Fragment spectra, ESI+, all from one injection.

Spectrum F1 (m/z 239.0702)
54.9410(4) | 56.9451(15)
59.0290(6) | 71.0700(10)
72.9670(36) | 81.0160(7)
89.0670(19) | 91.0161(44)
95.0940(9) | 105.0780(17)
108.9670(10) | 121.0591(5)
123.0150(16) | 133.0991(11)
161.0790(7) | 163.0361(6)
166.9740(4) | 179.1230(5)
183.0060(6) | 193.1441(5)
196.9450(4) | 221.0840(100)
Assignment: Tentative composition C15H11O3+. This scan alone may not settle the call. Some main peaks are unassigned, so the spectrum may be mixed. Elutes at 168 s.

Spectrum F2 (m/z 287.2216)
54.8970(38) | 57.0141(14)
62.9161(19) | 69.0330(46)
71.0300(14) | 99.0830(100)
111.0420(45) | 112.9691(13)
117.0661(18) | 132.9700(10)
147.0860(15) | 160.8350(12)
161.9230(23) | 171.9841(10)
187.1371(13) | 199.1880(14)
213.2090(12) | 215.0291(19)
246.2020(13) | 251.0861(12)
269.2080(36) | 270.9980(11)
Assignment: Tentative composition C16H31O4+. Some main peaks are unassigned, so the spectrum may be mixed. Elutes at 168 s.

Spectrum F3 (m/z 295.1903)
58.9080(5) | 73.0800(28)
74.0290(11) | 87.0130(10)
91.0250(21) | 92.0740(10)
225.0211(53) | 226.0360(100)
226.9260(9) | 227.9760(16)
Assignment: Likely siloxane background ion. This scan alone may not settle the call. Elutes at 168 s.

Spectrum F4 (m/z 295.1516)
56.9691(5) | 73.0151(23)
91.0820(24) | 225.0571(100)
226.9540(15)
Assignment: Tentative composition C14H24NaO5+. This ion alone may not settle the call. Some main peaks are unassigned, so the spectrum may be mixed. Elutes at 168 s.

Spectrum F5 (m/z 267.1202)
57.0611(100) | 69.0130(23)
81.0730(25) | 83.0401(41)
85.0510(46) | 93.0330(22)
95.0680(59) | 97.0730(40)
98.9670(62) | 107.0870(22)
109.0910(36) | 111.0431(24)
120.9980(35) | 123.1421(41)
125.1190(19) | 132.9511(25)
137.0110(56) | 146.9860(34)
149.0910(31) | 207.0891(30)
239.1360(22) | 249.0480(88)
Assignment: Tentative composition C12H20NaO5+. This ion alone may not settle the call. Some main peaks are unassigned, so the spectrum may be mixed. Elutes at 168 s.

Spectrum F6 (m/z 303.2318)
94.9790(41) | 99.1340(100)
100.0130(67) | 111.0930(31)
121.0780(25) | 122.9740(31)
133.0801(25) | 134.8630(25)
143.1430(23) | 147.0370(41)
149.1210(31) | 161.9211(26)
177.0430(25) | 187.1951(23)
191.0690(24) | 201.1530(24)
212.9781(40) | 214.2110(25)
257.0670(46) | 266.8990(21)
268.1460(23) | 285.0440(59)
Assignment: Tentative composition C20H31O2+. Some main peaks are unassigned, so the spectrum may be mixed. Elutes at 168 s.

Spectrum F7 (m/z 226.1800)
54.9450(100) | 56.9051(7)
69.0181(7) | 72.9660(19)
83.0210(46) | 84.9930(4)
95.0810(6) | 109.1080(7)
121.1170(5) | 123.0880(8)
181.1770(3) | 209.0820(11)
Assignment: Tentative composition C13H24NO2+. Some main peaks are unassigned, so the spectrum may be mixed. Elutes at 169 s.

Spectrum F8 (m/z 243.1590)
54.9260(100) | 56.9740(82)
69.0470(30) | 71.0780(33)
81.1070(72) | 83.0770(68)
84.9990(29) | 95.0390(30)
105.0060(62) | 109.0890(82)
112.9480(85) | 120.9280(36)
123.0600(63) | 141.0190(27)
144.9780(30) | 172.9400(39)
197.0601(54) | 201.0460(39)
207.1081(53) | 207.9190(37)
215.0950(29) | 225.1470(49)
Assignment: Precursor loses H2O to 225.1470, C6H10O5 to 81.1070. No confident formula. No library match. Elutes at 169 s.

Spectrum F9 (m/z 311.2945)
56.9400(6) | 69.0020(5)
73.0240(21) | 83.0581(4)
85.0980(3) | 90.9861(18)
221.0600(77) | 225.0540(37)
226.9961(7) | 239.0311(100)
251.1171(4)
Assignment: Tentative composition C20H39O2+. Some main peaks are unassigned, so the spectrum may be mixed. Elutes at 169 s.

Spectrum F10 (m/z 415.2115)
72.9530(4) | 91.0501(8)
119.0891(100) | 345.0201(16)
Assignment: Tentative composition C24H31O6+. Some main peaks are unassigned, so the spectrum may be mixed. Elutes at 169 s.

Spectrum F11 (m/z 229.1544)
54.9831(13) | 56.9410(7)
69.0101(17) | 80.0021(4)
83.0980(6) | 88.0820(7)
93.0330(4) "C6H5O+" | 95.1010(7)
97.0410(5) | 100.0141(54)
104.9391(5) | 108.0311(100) "C5H4N2O+•"
109.0650(5) "C7H9O+" | 114.0490(12)
114.9611(9) | 122.9901(5)
140.9720(5) | 146.9810(5)
151.0271(7) | 210.9691(5)
Assignment: Tentative composition C11H21N2O3+. This scan alone may not settle the call. Elutes at 169 s.

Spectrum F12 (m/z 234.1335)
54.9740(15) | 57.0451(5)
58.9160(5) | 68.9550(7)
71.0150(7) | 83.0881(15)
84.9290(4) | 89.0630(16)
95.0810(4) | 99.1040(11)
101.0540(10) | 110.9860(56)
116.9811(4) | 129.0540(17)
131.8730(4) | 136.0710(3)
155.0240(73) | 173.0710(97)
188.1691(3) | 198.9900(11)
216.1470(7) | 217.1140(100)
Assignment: Tentative composition C10H20NO5+. This scan alone may not settle the call. Some main peaks are unassigned, so the spectrum may be mixed. Elutes at 169 s.

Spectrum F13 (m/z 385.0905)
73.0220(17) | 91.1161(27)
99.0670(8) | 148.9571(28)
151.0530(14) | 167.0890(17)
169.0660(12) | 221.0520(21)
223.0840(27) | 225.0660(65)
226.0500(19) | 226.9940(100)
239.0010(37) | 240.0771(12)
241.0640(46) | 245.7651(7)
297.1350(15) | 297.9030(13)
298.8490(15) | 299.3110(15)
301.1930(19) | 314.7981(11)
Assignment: Likely siloxane background ion. This scan alone may not settle the call. Elutes at 170 s.

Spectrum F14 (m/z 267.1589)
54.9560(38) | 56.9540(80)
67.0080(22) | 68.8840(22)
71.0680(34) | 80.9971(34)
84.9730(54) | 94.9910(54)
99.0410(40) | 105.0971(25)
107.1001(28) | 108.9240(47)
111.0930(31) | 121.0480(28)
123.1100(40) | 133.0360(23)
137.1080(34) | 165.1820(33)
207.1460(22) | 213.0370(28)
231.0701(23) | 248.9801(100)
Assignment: Tentative composition C15H23O4+. This scan alone may not settle the call. Some main peaks are unassigned, so the spectrum may be mixed. Elutes at 170 s.

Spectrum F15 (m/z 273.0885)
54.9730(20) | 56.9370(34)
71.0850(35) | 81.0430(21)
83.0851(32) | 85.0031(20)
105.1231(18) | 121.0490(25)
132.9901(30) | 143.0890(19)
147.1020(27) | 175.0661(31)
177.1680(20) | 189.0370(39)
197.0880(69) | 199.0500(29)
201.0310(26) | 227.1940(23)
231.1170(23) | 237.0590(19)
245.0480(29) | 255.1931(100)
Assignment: No confident formula. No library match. Elutes at 170 s.

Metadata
Organism: Homo sapiens
MS platform: Orbitrap Eclipse
Preparation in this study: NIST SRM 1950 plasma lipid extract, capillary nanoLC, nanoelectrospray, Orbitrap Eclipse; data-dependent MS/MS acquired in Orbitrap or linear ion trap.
Method: MS/MS in quadrupole linear ion trap
Material: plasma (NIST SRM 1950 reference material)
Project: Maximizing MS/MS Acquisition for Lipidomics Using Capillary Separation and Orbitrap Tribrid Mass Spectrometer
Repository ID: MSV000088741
